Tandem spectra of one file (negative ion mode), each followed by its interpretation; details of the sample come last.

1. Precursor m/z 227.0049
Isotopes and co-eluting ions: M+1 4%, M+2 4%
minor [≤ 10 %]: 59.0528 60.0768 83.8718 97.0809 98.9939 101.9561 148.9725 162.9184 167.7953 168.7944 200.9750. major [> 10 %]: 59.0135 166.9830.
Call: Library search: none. Formula: undetermined. Precursor loses C2H4O2 to 166.9830. Retention 16.3 min. CE 35.

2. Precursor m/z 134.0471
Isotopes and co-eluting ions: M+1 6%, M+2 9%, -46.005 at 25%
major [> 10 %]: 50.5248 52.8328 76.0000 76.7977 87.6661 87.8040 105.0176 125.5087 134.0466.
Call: Tentative composition C5H4N5-. This scan alone may not settle the call. Much of the strong signal is not assigned to this ion. Retention 16.3 min. CE 35.

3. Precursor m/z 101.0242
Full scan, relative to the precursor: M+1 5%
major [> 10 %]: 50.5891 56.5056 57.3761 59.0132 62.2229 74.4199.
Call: Composition C4H5O3-; not identified further. This scan alone may not settle the call. Much of the strong signal is not assigned to this ion. Retention 16.3 min. CE 35.

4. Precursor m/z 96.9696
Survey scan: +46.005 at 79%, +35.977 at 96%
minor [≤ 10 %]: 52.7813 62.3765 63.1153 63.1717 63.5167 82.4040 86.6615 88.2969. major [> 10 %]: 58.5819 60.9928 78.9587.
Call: Composition CH2ClO3-; not identified further. This scan alone may not settle the call. Retention 16.3 min. CE 35.
Assigned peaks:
  78.9587 = CClO2- loss of H2O
  60.9928 = CHO3- loss of HCl

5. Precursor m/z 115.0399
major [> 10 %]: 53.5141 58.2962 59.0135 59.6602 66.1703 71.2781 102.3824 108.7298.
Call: Composition C5H7O3-; not identified further. This scan alone may not settle the call. Much of the strong signal is not assigned to this ion. The spectrum may be mixed. Retention 16.3 min. CE 35.

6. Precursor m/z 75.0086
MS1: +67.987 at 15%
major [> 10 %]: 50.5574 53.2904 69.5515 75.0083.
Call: Tentative composition C2H3O3-. Possibly formed in the source. Much of the strong signal is not assigned to this ion. Retention 16.3 min. CE 35.

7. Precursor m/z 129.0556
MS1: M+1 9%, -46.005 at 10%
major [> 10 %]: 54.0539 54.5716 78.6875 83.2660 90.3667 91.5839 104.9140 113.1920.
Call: Composition C6H9O3-; not identified further. This scan alone may not settle the call. Much of the strong signal is not assigned to this ion. Retention 16.3 min. CE 35.

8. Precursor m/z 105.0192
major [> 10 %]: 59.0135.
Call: Composition C3H5O4-; not identified further. This scan alone may not settle the call. Retention 16.3 min. CE 35.
Assigned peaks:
  59.0135 = C2H3O2- loss of CH2O2

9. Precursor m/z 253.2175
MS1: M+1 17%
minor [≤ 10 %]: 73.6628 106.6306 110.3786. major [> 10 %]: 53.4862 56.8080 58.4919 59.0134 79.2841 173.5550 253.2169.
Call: Tentative composition C16H29O2-. This scan alone may not settle the call. Retention 16.4 min. CE 35.

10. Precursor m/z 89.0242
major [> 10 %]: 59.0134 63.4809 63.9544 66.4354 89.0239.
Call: Composition C3H5O3-; not identified further. Possibly formed in the source. Retention 16.4 min. CE 35.

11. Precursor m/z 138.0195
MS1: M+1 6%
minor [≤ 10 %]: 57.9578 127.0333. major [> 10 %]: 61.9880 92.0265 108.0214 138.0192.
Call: Composition C6H4NO3-; not identified further. Retention 16.4 min. CE 35.

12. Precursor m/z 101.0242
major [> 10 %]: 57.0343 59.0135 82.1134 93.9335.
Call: C4H5O3-; most likely C4H6O3 as [M-H]-. No structure assigned. This scan alone may not settle the call. Retention 16.4 min. CE 35.
Assigned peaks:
  59.0135 = C2H3O2- loss of C2H2O
  57.0343 = C3H5O- loss of CO2
Possible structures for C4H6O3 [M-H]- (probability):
  0.18 Acetic anhydride, CC(=O)OC(C)=O
  0.15 3,4-dihydroxybut-3-en-2-one, CC(=O)C(O)=CO
  0.03 Methyl pyruvate, COC(=O)C(C)=O
  0.64 none of these

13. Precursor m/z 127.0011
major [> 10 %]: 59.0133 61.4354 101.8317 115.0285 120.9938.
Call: Tentative composition C3H4NaO4-. This ion alone may not settle the call. Much of the strong signal is not assigned to this ion. Retention 16.4 min. CE 35.

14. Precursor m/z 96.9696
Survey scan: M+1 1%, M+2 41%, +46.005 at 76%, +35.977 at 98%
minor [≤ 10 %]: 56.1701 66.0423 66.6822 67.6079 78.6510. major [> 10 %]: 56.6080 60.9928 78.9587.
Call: Tentative composition CH2ClO3-. This scan alone may not settle the call. Retention 16.4 min. CE 35.
Assigned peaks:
  78.9587 = CClO2- loss of H2O
  60.9928 = CHO3- loss of HCl

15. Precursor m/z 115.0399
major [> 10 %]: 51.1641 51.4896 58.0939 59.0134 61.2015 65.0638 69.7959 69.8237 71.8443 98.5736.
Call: Composition C5H7O3-; not identified further. This scan alone may not settle the call. Much of the strong signal is not assigned to this ion. The spectrum may be mixed. Retention 16.4 min. CE 35.

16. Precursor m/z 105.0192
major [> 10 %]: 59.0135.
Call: Tentative composition C3H5O4-. Retention 16.4 min. CE 35.
Assigned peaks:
  59.0135 = C2H3O2- loss of CH2O2

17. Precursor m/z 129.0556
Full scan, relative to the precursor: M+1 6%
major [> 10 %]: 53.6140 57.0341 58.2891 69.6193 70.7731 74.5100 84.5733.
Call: Composition C6H9O3-; not identified further. This scan alone may not settle the call. Much of the strong signal is not assigned to this ion. Retention 16.4 min. CE 35.

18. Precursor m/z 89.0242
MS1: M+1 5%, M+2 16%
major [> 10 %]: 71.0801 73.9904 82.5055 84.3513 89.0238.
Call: Composition C3H5O3-; not identified further. This scan alone may not settle the call. Much of the strong signal is not assigned to this ion. Retention 16.4 min. CE 35.

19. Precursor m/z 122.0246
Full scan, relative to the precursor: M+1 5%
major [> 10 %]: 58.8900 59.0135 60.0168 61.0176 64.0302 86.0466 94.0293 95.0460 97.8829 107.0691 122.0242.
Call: C6H4NO2-; most likely C6H5NO2 as [M-H]-. No structure assigned. Retention 16.5 min. CE 35.

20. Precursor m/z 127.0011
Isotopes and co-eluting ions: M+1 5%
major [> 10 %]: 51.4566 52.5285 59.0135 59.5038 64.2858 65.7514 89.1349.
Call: Tentative composition C3H4NaO4-. This ion alone may not settle the call. Much of the strong signal is not assigned to this ion. Retention 16.5 min. CE 35.

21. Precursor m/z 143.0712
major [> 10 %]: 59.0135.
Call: C7H11O3-; most likely C7H12O3 as [M-H]-. No structure assigned. The spectrum may be mixed. Retention 16.5 min. CE 35.
Assigned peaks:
  59.0135 = C2H3O2- loss of C5H8O

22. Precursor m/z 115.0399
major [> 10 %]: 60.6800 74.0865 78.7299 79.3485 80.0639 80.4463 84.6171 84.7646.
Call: Tentative composition C5H7O3-. This scan alone may not settle the call. Much of the strong signal is not assigned to this ion. The spectrum may be mixed. Retention 16.5 min. CE 35.

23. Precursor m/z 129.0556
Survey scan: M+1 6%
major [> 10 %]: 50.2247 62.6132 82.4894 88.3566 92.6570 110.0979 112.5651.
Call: Composition C6H9O3-; not identified further. This scan alone may not settle the call. Much of the strong signal is not assigned to this ion. Retention 16.5 min. CE 35.

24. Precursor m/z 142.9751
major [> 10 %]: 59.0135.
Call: Tentative composition C2H4ClO5-. This ion alone may not settle the call. The spectrum may be mixed. Retention 16.5 min. CE 35.

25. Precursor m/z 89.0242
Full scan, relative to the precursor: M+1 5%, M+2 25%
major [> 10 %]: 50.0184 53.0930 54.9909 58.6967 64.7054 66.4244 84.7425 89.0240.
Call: Composition C3H5O3-; not identified further. This scan alone may not settle the call. Much of the strong signal is not assigned to this ion. Retention 16.5 min. CE 35.

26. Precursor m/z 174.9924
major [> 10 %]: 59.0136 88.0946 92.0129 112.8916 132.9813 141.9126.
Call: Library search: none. Formula: undetermined. Precursor loses C2H2O to 132.9813. Retention 16.5 min. CE 35.

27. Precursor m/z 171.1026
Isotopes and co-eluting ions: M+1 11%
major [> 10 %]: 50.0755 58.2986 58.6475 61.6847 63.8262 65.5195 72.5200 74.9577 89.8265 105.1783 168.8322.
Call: Composition C9H15O3-; not identified further. This scan alone may not settle the call. Much of the strong signal is not assigned to this ion. Retention 16.5 min. CE 35.

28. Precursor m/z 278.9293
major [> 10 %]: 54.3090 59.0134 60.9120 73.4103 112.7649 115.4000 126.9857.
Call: Reads as salt cluster ion (C4H6O8ClNaK-). This scan alone may not settle the call. Retention 16.5 min. CE 35.

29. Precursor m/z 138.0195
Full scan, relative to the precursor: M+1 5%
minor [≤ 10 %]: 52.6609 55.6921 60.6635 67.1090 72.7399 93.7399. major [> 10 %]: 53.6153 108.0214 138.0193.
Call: Composition C6H4NO3-; not identified further. This scan alone may not settle the call. Retention 16.6 min. CE 35.

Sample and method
Organism or sample type: Vibrio cholerae
Instrument: Thermo Fusion Orbitrap
Sample: method: hilic neg; material: bacterial cells; strain: N16961 background; sample source: Bacterial origin; factor: mutanat
Project: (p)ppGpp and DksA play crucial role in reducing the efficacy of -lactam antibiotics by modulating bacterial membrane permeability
